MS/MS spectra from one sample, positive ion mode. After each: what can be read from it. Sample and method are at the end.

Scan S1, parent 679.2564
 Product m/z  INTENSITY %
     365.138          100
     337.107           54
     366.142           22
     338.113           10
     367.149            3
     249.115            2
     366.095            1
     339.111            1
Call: Ranked ion formulas (unconfirmed): C33H43O15+ (score 0.28, explains 100%); C31H44NaO15+ (score 0.10, explains 100%). Elutes at 2.9 min.

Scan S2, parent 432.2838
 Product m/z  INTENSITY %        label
     133.087          100   C6H13O3+
      89.060           51    C4H9O2+
     177.114           38   C8H17O4+
     415.261           16
     249.067           16
     134.090           10
     221.141           10
     231.058           10
     371.231           10 C16H35O9+ (loss of C2H7NO)
     261.107            7
     251.092            6
     107.086            6     C8H11+
      87.045            6    C4H7O2+
Call: [M+NH4]+ of C18H38O10, probably Nonaethylene glycol, OCCOCCOCCOCCOCCOCCOCCOCCOCCO. Elutes at 3.0 min.
Ranked candidates for C18H38O10 [M+NH4]+: Nonaethylene glycol, OCCOCCOCCOCCOCCOCCOCCOCCOCCO (0.85) | none of these (0.15)

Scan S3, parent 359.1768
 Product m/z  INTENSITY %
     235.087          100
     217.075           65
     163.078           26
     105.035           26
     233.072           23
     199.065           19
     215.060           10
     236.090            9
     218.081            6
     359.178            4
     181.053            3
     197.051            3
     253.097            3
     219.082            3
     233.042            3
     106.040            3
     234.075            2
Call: Ranked ion formulas (unconfirmed): C20H24FN2O3+ (score 0.18, explains 89%). Elutes at 3.1 min.

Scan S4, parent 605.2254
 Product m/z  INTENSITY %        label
     605.223          100 C28H38NaO13+ (precursor)
     291.122           61
     365.139           22
     337.107           20 C18H18NaO5+
     445.188           12
     249.115            8  C14H17O4+
     267.161            7  C15H23O4+
     292.123            7
     167.072            5   C9H11O3+
     293.137            4
     444.179            4
     339.177            4
     446.188            4
     338.107            3
     265.143            3
     295.153            3
     293.109            3
     366.145            3
     189.054            3
     181.052            3    C9H9O4+
     151.039            3    C8H7O3+
     250.119            2
Call: Likely Lyoniresinol 9'-glucoside, COc1cc(C2c3c(cc(OC)c(O)c3OC)CC(CO)C2COC2OC(CO)C(O)C(O)C2O)cc(OC)c1O or a close isomer (C28H38O13, [M+Na]+). Elutes at 3.2 min.
Ranked candidates for C28H38O13 [M+Na]+: Lyoniresinol 9'-glucoside, COc1cc(C2c3c(cc(OC)c(O)c3OC)CC(CO)C2COC2OC(CO)C(O)C(O)C2O)cc(OC)c1O (0.73) | Lyoniresinol 9-glucoside, COc1cc(C2c3c(cc(OC)c(O)c3OC)CC(COC3OC(CO)C(O)C(O)C3O)C2CO)cc(OC)c1O (0.03) | none of these (0.24)

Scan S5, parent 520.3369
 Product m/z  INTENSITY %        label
     133.087          100   C6H13O3+
      89.061           51    C4H9O2+
     177.113           43   C8H17O4+
     337.109           27
     503.308           20 C22H47O12+ (loss of NH3)
     281.137           15  C15H21O5+
     265.144           13  C15H21O4+
     291.120           12
     219.103           12  C13H15O3+
     504.310           11
     221.140           10  C10H21O5+
     267.162            9
     181.052            8
     283.174            8  C12H27O7+
     178.119            8
     295.154            8
     338.109            7
     283.157            7  C15H23O5+
      87.044            5    C4H7O2+
     517.205            5
     275.091            5
     520.344            5
Call: [M+NH4]+ of C22H46O12, probably undecaethylene glycol, OCCOCCOCCOCCOCCOCCOCCOCCOCCOCCOCCO. This scan alone may not settle the call. Elutes at 3.2 min.
Ranked candidates for C22H46O12 [M+NH4]+: undecaethylene glycol, OCCOCCOCCOCCOCCOCCOCCOCCOCCOCCOCCO (0.74) | none of these (0.26)

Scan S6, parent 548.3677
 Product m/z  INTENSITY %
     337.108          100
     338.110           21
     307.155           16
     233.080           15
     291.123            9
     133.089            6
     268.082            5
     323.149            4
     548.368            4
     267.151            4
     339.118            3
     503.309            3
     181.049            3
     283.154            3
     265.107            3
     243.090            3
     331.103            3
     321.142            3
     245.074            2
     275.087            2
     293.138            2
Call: Best ion formula, uncertain: C24H54NO12+. This scan alone may not settle the call. Some main peaks are unassigned, so the spectrum may be mixed. Elutes at 3.2 min.

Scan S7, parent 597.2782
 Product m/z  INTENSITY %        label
     337.107          100
     235.134           76  C14H19O3+
     253.145           53  C14H21O4+
     217.124           46  C14H17O2+
     283.154           26  C15H23O5+
     338.111           26
     211.135           24  C12H19O3+
     193.125           18  C12H17O2+
     207.141           12  C13H19O2+
     281.141           12  C15H21O5+
     289.167           11  C14H25O6+
     147.118           10    C11H15+
     236.140           10
     271.158            8
     199.113            8   C14H15O+
     139.077            8   C8H11O2+
     218.127            8
     229.145            7  C12H21O4+
     121.067            7     C8H9O+
     254.150            7
     175.112            6   C12H15O+
     189.128            6   C13H17O+
Call: Likely formula C26H44O15 ([M+H]+, ion C26H45O15+). This scan alone may not settle the call. Elutes at 3.3 min.

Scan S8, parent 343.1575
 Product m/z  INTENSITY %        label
     163.078          100
     105.035           86     C7H5O+
     181.051           67    C9H9O4+
     341.196           14
     164.080            8
     106.038            7
     155.071            6   C8H11O3+
     140.048            6
     225.108            6
     153.059            6
     199.077            4  C13H11O2+
      95.050            4     C6H7O+
     171.063            4
     182.058            4
     247.082            4
      97.031            3
     239.066            3
Call: The ion is C20H23O5+. This scan alone may not settle the call. Elutes at 3.3 min.

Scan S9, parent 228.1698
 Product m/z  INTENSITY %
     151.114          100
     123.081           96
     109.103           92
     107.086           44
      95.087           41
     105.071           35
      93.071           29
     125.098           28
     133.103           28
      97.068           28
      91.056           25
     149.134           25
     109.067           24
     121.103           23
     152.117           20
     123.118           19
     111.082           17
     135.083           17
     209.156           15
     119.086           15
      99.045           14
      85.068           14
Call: Likely formula C13H22O3 ([M+H]+, ion C13H23O3+). The selected precursor is its M+1 isotope peak. Elutes at 3.4 min.

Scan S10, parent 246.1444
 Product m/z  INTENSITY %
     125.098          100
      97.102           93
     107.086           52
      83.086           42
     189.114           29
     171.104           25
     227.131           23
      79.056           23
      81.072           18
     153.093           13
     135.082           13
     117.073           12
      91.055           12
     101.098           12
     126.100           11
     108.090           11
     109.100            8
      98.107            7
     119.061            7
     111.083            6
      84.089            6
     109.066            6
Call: Small ions: 107.086 C8H11+, 83.086 C6H11+, 79.056 C6H7+. Ranked ion formulas (unconfirmed): C10H20N3O4+ (score 0.15, explains 66%). Elutes at 3.4 min.

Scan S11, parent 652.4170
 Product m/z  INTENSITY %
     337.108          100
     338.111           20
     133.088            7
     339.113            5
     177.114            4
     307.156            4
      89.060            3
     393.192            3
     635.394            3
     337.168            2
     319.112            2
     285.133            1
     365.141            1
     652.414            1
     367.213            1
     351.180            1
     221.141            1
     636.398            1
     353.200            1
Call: Best ion formula, uncertain: C28H62NO15+. Elutes at 3.5 min.

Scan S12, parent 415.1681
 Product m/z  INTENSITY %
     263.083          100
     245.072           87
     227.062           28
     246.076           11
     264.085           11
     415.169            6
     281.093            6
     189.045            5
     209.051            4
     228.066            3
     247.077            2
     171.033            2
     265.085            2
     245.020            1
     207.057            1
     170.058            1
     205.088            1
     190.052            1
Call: Best ion formula, uncertain: C30H23O2+. May be an in-source fragment. Some main peaks are unassigned, so the spectrum may be mixed. Elutes at 3.5 min.

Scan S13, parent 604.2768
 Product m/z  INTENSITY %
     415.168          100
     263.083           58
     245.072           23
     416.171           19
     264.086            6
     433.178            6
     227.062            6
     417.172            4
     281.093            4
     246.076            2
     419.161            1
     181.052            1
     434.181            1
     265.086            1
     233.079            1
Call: Likely formula C30H39N5O7 ([M+Na]+, ion C30H39N5NaO7+). Another ion of the same compound would help confirm this. Elutes at 3.5 min.

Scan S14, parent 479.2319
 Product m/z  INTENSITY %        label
     107.050          100     C7H7O+
     187.114           35   C13H15O+
     133.066           31     C9H9O+
     281.157           20
     147.082           18   C10H11O+
     108.054            9
     161.098            8
     149.062            7    C9H9O2+
     145.066            7    C10H9O+
     173.061            7   C11H9O2+
     131.049            6     C9H7O+
     188.117            5
     121.065            4     C8H9O+
     134.070            4
     282.160            4
     233.084            3
     299.168            3
     203.072            3
     157.067            3
     159.083            3
     173.098            3
     211.113            2
Call: Tentatively OCC1OC(OC(CCc2ccc(O)cc2)CC(O)CCc2ccc(O)cc2)C(O)C(O)C1O or a related isomer (C25H34O9, [M+H]+). Likely class: Diarylheptanoids. Elutes at 3.6 min.
Ranked candidates for C25H34O9 [M+H]+: OCC1OC(OC(CCc2ccc(O)cc2)CC(O)CCc2ccc(O)cc2)C(O)C(O)C1O (0.32) | OCC1OC(OC(CCc2ccc(O)cc2)C(O)CCCc2ccc(O)cc2)C(O)C(O)C1O (0.04) | none of these (0.64)

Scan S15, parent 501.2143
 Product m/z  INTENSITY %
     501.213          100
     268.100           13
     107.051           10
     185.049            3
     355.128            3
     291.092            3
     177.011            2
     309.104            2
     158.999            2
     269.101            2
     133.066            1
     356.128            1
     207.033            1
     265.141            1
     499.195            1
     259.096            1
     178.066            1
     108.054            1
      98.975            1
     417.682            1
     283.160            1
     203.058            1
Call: Best ion formula, uncertain: C25H34NaO9+. Elutes at 3.6 min.

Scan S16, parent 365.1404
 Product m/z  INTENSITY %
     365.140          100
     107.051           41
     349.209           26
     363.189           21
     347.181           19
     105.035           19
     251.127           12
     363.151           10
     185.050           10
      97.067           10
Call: Best ion formula, uncertain: C20H22NaO5+. This scan alone may not settle the call. Elutes at 3.7 min.

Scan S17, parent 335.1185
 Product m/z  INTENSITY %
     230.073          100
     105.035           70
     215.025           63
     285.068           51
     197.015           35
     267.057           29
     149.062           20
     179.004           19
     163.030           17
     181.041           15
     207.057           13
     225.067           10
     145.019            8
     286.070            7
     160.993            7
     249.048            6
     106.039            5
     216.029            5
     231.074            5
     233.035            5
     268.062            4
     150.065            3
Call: Neutral losses: C5H8 to 267.057. Ranked ion formulas (unconfirmed): C15H19N4O3S+ (score 0.38, explains 95%). Elutes at 3.7 min.

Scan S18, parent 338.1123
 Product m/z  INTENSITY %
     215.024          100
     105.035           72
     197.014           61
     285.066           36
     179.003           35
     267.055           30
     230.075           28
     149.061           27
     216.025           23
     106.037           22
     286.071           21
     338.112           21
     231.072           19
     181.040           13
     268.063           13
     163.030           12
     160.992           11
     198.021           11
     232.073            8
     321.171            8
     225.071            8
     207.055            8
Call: Best ion formula, uncertain: C18H18NaO5+. The selected precursor is its M+1 isotope peak. Elutes at 3.8 min.

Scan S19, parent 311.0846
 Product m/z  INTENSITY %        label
     156.079          100
     156.013           41  C6H6NO2S+
     108.046           36    C6H6NO+
     311.084           21 C12H15N4O4S+ (precursor)
      92.051           17     C6H6N+
     245.106           11 C12H13N4O2+ (loss of H2O2S)
     154.063           11
     173.060            9
     218.026            8
     155.071            8   C8H11O3+
     149.062            8
     157.081            6
     141.056            5    C7H9O3+
     230.083            5
     127.052            4  C5H7N2O2+
     110.062            4
     105.035            3
     125.060            3
     109.048            2
     157.015            2
     120.058            2
     158.008            2
Call: Tentatively Sulfadimethoxine, COc1cc(NS(=O)(=O)c2ccc(N)cc2)nc(OC)n1 or a related isomer (C12H14N4O4S, [M+H]+). This scan alone may not settle the call. Elutes at 3.9 min.
Ranked candidates for C12H14N4O4S [M+H]+: Sulfadimethoxine, COc1cc(NS(=O)(=O)c2ccc(N)cc2)nc(OC)n1 (0.24) | Sulfadoxine, COc1ncnc(NS(=O)(=O)c2ccc(N)cc2)c1OC (0.07) | sulphamoprine, COc1cc(OC)nc(NS(=O)(=O)c2ccc(N)cc2)n1 (0.03) | none of these (0.66)

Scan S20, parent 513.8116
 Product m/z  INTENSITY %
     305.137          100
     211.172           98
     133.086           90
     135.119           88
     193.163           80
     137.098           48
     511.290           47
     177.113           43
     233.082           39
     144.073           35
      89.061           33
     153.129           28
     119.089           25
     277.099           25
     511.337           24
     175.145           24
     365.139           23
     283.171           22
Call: Small ions: 137.098 C9H13O+, 135.119 C10H15+, 89.061 C4H9O2+. Elutes at 3.9 min.

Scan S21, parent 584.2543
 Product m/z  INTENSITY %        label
     268.086          100
     267.161           47  C15H23O4+
     124.041           40   C6H6NO2+
     286.094           27 C12H16NO7+
     107.050           27     C7H7O+
     581.370           22
     250.074           17 C12H12NO5+
     269.085           16   C9H17O9+
     281.158           15  C12H25O7+
     337.107           15  C20H17O5+
     187.113           14   C13H15O+
     106.028           14    C6H4NO+
     184.073           13
     277.107           12  C15H17O5+
     305.143           11
     338.110           10 C12H20NO10+
     268.163           10
     181.051            9    C9H9O4+
     149.063            9
     232.063            9 C12H10NO4+
     581.306            9
     283.089            8
Call: Likely formula C31H37NO10 ([M+H]+, ion C31H38NO10+). This scan alone may not settle the call. Elutes at 3.9 min.
Ranked candidates for C31H37NO10 [M+H]+: O=C(OCC1OC(OC(CCc2ccc(O)cc2)CC(O)CCc2ccc(O)cc2)C(O)C(O)C1O)c1cccnc1 (in silico) (0.16) | none of these (0.84)

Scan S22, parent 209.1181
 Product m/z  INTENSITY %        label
     105.035          100     C7H5O+
     149.062           52
      95.052           14
     150.064            9
     119.085            6 C9H11+ (loss of C3H6O3)
     105.071            6      C8H9+
      77.041            5
     106.040            4
Call: Likely formula C12H16O3 ([M+H]+, ion C12H17O3+). This scan alone may not settle the call. Elutes at 4.0 min.

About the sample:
Organism: Homo sapiens
Instrument: maXis
Study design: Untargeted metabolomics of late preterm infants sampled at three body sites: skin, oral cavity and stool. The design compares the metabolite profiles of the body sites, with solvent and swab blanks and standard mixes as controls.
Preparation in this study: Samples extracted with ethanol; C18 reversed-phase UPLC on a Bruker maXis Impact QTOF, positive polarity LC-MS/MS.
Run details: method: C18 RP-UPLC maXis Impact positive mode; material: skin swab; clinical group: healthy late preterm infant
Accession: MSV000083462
